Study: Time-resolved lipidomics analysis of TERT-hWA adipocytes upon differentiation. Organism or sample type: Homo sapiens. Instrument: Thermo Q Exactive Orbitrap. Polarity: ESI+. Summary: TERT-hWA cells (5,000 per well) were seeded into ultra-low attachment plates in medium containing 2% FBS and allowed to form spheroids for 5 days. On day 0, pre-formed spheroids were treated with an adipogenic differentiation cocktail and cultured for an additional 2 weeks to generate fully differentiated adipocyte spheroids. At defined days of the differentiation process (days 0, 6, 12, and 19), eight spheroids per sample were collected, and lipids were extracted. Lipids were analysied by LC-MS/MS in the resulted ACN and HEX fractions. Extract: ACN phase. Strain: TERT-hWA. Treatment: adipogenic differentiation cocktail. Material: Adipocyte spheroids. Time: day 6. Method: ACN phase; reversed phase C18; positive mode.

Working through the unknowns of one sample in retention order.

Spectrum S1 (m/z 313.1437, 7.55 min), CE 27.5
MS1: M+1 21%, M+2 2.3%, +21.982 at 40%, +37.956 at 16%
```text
(91.0549 100) C7H7+
(149.0236 34) C8H5O3+ (C11H16O lost)
(159.0209 8)
(191.0707 4) C11H11O3+ (C8H10O lost)
(209.0811 6) C11H13O4+ (C8H8 lost)
(215.0836 8)
```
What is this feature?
Likely Benzyl butyl phthalate, CCCCOC(=O)c1ccccc1C(=O)OCc1ccccc1 or a close isomer (C19H20O4, [M+H]+). Class: Benzene and substituted derivatives.
Structure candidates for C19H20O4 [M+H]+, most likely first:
- Benzyl butyl phthalate, CCCCOC(=O)c1ccccc1C(=O)OCc1ccccc1: 0.83
- other: 0.17

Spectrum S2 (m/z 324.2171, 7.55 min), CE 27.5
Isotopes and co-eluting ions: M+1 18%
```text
(53.0742 8)
(57.0708 14) C4H9+
(59.0499 13) C3H7O+
(66.0581 17)
(66.0596 94)
(87.0446 11) C4H7O2+
(97.0057 15)
(97.0089 15)
(100.0654 8)
(101.0602 25) C5H9O2+
(115.0760 13) C6H11O2+
(120.0035 16)
(126.9167 9)
(149.0235 100) C8H5O3+ (C10H25NO lost)
(166.8431 8)
(191.0706 19)
(209.0808 13) C11H13O4+ (C7H17N lost)
```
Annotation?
Ion formula probably C18H30NO4+. Class: Benzene and substituted derivatives.
Structure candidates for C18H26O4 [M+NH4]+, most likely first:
- 4-O-heptyl 1-O-propyl benzene-1,4-dicarboxylate, CCCCCCCOC(=O)c1ccc(C(=O)OCCC)cc1: 0.07
- CCCOC(=O)c1ccccc1C(=O)OC(C(C)C)C(C)C: 0.04
- other: 0.89

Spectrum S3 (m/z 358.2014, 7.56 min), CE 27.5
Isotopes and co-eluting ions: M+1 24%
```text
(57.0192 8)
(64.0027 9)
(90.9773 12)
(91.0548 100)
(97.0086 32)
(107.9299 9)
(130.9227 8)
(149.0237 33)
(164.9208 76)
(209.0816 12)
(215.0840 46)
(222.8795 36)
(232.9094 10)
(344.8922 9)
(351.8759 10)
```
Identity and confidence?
Ion formula probably C21H28NO4+. The call may need more than this one scan. Some main peaks are unassigned, so the spectrum may be mixed.

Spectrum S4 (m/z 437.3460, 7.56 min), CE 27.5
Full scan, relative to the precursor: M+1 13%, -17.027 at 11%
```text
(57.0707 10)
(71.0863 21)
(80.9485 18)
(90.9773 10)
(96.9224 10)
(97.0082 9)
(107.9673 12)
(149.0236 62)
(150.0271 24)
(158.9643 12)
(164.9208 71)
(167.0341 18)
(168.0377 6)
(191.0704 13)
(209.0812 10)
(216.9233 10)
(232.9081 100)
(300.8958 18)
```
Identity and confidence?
Composition C26H46NO4+; not identified further. What was isolated is the M+1 isotope of that ion.

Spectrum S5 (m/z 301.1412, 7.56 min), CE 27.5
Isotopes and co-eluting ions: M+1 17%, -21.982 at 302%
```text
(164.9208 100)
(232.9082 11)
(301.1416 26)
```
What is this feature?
Composition C16H22NaO4+; not identified further. Another ion of the same compound would help confirm this. Some main peaks are unassigned, so the spectrum may be mixed.

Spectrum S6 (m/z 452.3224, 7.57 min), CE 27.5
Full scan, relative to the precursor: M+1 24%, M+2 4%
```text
(57.0707 8) C4H9+
(89.0603 100) C4H9O2+
(97.0082 16)
(101.0967 8) C6H13O+
(107.0708 19) C4H11O3+
(111.0446 12) C6H7O2+
(133.0861 40) C6H13O3+
(145.1226 68) C8H17O2+
(149.1173 10) C7H17O3+
(155.0705 63) C8H11O3+
(157.0862 13) C8H13O3+
(163.1331 89) C8H19O3+
(173.0813 11) C8H13O4+
(217.1076 31) C10H17O5+
(239.1491 27) C10H23O6+
(255.1593 17)
(261.1338 14)
(317.1962 27)
```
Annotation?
[M+NH4]+ of C22H42O8, probably Bis[2-(2-butoxyethoxy)ethyl] hexandioate, CCCCOCCOCCOC(=O)CCCCC(=O)OCCOCCOCCCC.
Structure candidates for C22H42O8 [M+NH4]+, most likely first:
- Bis[2-(2-butoxyethoxy)ethyl] hexandioate, CCCCOCCOCCOC(=O)CCCCC(=O)OCCOCCOCCCC: 0.71
- other: 0.29

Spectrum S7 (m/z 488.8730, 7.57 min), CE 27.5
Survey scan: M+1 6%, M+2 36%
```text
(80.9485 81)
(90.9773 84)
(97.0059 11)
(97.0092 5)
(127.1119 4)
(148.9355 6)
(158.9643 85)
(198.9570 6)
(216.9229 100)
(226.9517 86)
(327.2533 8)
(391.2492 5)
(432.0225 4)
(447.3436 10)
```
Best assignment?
Reads as inorganic or metal-containing ion.

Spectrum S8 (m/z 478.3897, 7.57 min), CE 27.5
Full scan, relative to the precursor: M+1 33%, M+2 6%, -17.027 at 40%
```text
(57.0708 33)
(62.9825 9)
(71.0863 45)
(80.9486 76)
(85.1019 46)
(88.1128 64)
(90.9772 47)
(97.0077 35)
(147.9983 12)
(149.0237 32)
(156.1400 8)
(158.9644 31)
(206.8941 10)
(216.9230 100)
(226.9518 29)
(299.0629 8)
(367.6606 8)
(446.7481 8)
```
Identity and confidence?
Ion formula probably C29H52NO4+. A better scan would help confirm this. Some main peaks are unassigned, so the spectrum may be mixed.

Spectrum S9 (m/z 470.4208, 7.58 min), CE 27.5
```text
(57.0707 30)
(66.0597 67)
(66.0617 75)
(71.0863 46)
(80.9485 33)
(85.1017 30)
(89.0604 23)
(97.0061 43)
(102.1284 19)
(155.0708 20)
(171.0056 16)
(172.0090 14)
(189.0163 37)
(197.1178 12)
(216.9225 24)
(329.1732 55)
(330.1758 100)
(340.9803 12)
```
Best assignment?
Ion formula probably C28H56NO4+. A better scan would help confirm this. The spectrum may be mixed.

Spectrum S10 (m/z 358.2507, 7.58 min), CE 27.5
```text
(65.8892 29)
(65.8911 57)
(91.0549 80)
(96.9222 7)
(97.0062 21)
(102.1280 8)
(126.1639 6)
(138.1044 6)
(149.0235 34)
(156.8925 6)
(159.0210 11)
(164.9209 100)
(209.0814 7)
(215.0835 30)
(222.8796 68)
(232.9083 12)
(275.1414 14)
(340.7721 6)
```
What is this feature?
Low-mass fragments fit 102.1280 C6H16N+, 91.0549 C7H7+. No formula scored well. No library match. The spectrum may be mixed.

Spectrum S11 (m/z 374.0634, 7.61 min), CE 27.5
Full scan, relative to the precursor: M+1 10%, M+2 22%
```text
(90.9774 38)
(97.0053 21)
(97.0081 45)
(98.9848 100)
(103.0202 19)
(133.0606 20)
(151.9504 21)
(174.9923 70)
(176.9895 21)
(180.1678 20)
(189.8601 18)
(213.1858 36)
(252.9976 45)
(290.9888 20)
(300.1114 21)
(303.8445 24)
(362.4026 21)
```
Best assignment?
Reads as inorganic or metal-containing ion. A better scan would help confirm this.

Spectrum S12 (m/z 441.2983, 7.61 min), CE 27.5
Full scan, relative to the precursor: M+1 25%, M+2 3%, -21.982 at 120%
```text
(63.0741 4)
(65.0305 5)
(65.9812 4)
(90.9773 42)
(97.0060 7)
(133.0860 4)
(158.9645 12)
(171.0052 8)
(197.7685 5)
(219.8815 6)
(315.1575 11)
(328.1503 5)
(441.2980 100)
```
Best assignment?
Composition C26H42NaO4+; not identified further. A better scan would help confirm this.

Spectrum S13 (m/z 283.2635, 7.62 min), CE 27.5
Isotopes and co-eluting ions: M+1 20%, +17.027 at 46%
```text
(57.0707 16) C4H9+
(67.0550 13) C5H7+
(69.0707 24) C5H9+
(71.0499 12) C4H7O+
(81.0706 37) C6H9+
(83.0862 26) C6H11+
(89.0603 19)
(95.0861 57) C7H11+ (C11H24O2 lost)
(97.0083 23)
(97.1016 20) C7H13+ (C11H22O2 lost)
(109.1017 31) C8H13+ (C10H22O2 lost)
(121.1016 15) C9H13+ (C9H22O2 lost)
(123.1172 14) C9H15+ (C9H20O2 lost)
(135.1171 14) C10H15+ (C8H20O2 lost)
(147.9984 14)
(149.1327 14) C11H17+ (C7H18O2 lost)
(164.9207 33)
(283.2635 100) precursor
```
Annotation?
Likely formula C18H34O2 ([M+H]+, ion C18H35O2+).

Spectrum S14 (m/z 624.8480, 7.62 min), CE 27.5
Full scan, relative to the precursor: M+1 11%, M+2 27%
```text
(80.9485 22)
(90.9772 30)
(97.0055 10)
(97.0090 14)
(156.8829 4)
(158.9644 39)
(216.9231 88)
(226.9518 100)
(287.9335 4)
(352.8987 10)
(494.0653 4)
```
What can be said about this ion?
Reads as inorganic or metal-containing ion.

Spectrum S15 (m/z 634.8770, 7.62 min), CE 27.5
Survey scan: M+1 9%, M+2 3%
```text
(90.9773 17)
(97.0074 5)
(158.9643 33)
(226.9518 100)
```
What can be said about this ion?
Reads as inorganic or metal-containing ion.

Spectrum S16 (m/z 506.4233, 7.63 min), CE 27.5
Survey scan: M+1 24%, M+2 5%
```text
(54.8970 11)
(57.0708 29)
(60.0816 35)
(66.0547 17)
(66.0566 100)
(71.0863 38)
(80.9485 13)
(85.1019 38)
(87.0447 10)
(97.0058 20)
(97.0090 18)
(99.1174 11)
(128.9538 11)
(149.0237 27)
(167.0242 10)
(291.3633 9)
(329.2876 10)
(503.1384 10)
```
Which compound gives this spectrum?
Low-mass fragments fit 99.1174 C7H15+, 87.0447 C4H7O2+, 85.1019 C6H13+. No formula scored well. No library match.

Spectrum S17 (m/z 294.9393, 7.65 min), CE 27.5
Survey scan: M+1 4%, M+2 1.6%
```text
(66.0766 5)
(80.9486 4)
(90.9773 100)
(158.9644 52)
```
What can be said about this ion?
Reads as inorganic or metal-containing ion.

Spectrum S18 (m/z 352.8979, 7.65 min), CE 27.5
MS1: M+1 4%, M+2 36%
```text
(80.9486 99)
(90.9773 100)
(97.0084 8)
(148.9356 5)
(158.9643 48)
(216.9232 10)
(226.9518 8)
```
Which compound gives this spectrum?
Reads as inorganic or metal-containing ion.

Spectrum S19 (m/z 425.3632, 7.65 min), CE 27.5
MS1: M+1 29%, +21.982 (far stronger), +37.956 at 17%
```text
(57.0708 52) C4H9+
(71.0863 100) C5H11+
(81.0706 7) C6H9+
(85.1019 44) C6H13+
(89.0604 11)
(90.9772 12)
(97.0052 6)
(97.0083 11)
(109.0652 13) C7H9O+
(127.0759 16) C7H11O2+
(127.1482 7) C9H19+
(155.0705 46) C8H11O3+
(197.1177 7) C11H17O3+
(215.1283 13) C11H19O4+
(220.9348 12)
(265.2863 4)
(357.1476 6)
(365.1943 11)
```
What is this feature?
[M+H]+ of C26H48O4, probably DINCH, CC(C)CCCCCCOC(=O)C1CCCCC1C(=O)OCCCCCCC(C)C. Class: Fatty Acyls.
Structure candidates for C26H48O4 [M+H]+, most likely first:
- DINCH, CC(C)CCCCCCOC(=O)C1CCCCC1C(=O)OCCCCCCC(C)C: 0.81
- other: 0.19

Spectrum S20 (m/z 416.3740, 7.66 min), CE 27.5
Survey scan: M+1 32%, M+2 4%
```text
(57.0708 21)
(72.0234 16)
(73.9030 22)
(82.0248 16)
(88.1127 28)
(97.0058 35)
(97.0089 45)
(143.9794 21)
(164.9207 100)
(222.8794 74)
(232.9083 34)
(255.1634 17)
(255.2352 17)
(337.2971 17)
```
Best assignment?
Ion formula probably C24H50NO4+. Some main peaks are unassigned, so the spectrum may be mixed.

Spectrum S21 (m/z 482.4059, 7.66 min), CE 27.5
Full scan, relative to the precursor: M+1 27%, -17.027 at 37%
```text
(80.9485 6)
(82.9456 10)
(85.1018 4) C6H13+
(89.0604 100)
(90.9772 8)
(97.0063 18)
(107.0708 10) C4H11O3+
(117.0914 5) C6H13O2+
(133.0862 74)
(149.1176 13) C7H17O3+
(177.1124 25)
(239.1486 4) C10H23O6+
(278.9026 5)
(283.1760 26) C12H27O7+ (C13H29N lost)
(306.8528 5)
(313.9930 5)
(388.0785 4)
(441.2964 6)
```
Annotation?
Likely formula C25H52O7 ([M+NH4]+, ion C25H56NO7+). Class: Organooxygen compounds.
Structure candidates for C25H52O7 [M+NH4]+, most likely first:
- CCCCCCCCCCCCCOCCOCCOCCOCCOCCOCCO: 0.27
- CCCCCCCCCCCC(C)OCCOCCOCCOCCOCCOCCO (in silico): 0.08
- other: 0.65

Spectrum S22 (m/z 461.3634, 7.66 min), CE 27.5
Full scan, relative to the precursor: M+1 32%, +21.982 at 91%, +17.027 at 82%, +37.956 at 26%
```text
(56.9115 6)
(57.0708 70) C4H9+
(66.0235 13)
(66.0254 51)
(71.0863 70) C5H11+
(85.1019 100) C6H13+
(97.0086 10)
(99.1173 11) C7H15+
(120.9873 6)
(149.0237 48) C8H5O3+
(164.9203 5)
(167.0344 7) C8H7O4+
(191.0706 8) C11H11O3+
(203.9857 5)
(209.0815 12) C11H13O4+
(249.0806 5)
(278.1991 5)
(364.7110 6)
```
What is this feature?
Tentatively CC(C)CCCCCCCCOC(=O)c1ccccc1C(=O)OCCCCCCCC(C)C or a related isomer (C29H48O4, [M+H]+). Class: Benzene and substituted derivatives.
Structure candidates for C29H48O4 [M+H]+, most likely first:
- CC(C)CCCCCCCCOC(=O)c1ccccc1C(=O)OCCCCCCCC(C)C: 0.15
- 1-O-decyl 2-O-undecyl benzene-1,2-dicarboxylate, CCCCCCCCCCCOC(=O)c1ccccc1C(=O)OCCCCCCCCCC: 0.08
- CC(C)CCCCCCCCCCOC(=O)c1ccccc1C(=O)OCCCCCC(C)C: 0.05
- 1-O-decyl 2-O-(9-methyldecyl) benzene-1,2-dicarboxylate, CCCCCCCCCCOC(=O)c1ccccc1C(=O)OCCCCCCCCC(C)C: 0.04
- 2-O-(8-methylnonyl) 1-O-undecyl benzene-1,2-dicarboxylate, CCCCCCCCCCCOC(=O)c1ccccc1C(=O)OCCCCCCCC(C)C: 0.03
- other: 0.65

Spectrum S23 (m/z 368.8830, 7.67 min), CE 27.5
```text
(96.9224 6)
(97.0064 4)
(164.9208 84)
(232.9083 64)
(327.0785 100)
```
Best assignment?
Reads as inorganic or metal-containing ion. The spectrum may be mixed.

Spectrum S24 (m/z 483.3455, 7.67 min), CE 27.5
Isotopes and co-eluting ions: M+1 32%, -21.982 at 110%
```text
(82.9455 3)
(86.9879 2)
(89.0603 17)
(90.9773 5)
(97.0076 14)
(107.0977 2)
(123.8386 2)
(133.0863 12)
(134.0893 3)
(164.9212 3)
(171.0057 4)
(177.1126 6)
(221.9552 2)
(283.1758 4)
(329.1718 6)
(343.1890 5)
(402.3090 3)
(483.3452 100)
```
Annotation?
Ion formula probably C29H48NaO4+.

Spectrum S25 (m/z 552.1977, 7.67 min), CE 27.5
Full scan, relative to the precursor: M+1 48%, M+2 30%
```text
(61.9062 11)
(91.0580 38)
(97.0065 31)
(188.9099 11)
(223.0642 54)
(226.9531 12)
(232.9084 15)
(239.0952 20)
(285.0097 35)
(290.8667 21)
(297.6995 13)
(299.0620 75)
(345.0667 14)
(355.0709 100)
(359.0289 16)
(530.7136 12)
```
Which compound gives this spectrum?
Reads as siloxane background ion.
